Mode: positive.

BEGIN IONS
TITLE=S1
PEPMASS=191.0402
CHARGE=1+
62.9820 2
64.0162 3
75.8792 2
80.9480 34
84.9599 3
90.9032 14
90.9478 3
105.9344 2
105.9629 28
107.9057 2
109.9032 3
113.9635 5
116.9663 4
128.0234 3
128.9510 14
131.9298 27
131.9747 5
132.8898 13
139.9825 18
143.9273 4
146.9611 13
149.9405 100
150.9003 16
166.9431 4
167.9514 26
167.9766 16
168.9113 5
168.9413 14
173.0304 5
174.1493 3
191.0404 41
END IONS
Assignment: Reads as inorganic or metal-containing ion. It comes off at 0.3 min.

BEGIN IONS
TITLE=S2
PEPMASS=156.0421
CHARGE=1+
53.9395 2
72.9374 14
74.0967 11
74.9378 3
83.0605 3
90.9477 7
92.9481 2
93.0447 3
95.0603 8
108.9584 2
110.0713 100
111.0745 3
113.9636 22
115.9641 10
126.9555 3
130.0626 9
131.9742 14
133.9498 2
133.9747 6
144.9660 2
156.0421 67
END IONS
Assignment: Reads as inorganic or metal-containing ion. This scan alone may not settle the call. It comes off at 0.2 min.

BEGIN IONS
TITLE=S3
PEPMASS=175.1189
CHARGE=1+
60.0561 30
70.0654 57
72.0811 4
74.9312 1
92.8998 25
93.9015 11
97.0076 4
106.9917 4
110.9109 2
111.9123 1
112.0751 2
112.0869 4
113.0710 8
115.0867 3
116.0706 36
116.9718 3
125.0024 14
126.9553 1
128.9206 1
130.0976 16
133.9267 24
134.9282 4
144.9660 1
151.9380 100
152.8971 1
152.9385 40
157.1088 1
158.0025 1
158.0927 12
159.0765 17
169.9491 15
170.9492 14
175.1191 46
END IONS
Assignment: Composition C6H15N4O2+; not identified further. Much of the strong signal is not assigned to this ion. It comes off at 0.3 min.

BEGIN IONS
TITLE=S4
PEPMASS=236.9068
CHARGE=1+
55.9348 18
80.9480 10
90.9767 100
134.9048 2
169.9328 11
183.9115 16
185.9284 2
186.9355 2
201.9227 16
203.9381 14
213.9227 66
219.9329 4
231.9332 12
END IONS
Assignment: Reads as inorganic or metal-containing ion. It comes off at 0.2 min.

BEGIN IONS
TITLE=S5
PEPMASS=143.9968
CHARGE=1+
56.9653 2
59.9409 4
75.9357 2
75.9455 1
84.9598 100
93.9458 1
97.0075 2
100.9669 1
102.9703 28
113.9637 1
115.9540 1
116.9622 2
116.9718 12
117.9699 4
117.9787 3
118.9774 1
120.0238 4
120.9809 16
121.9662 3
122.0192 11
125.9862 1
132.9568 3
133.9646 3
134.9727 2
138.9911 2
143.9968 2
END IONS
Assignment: Reads as inorganic or metal-containing ion. It comes off at 0.2 min.

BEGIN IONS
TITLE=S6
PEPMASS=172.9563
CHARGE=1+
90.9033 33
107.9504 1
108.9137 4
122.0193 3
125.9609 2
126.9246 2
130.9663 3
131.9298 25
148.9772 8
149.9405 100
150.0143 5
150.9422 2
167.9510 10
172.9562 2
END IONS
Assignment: Reads as inorganic or metal-containing ion. It comes off at 0.3 min.

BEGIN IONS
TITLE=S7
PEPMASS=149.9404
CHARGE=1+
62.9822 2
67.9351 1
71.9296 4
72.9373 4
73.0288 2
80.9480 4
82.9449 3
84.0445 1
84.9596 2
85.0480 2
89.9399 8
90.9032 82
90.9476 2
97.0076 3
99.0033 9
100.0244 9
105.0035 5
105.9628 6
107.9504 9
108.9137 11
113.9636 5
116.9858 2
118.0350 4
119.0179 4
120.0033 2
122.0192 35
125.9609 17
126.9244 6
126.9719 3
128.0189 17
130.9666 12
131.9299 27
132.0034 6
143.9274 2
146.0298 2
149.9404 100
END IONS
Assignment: Reads as inorganic or metal-containing ion. It comes off at 0.3 min.

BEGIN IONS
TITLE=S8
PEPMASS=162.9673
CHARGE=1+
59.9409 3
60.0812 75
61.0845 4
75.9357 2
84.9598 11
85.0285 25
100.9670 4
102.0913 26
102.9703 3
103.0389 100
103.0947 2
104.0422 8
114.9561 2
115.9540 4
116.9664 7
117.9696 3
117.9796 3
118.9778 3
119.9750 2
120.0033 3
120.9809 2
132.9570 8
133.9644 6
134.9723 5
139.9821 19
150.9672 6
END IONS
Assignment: Reads as inorganic or metal-containing ion. This scan alone may not settle the call. It comes off at 0.3 min.

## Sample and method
Source: Homo sapiens
MS platform: Q Exactive
Preparation in this study: 80% ethanol extraction of NIST SRM 1950; UHPLC on Phenomenex Kinetex (1.3, 1.7, 2.6 um) and Luna (1.6 um Polar, PS) C18 columns; Thermo Q Exactive, positive mode, DDA MS2.
Dose: dilution factor 625
Method: Kinetex 1.7 um C18
Extract: 80% ethanol
Material: serum (NIST SRM 1950)
Study: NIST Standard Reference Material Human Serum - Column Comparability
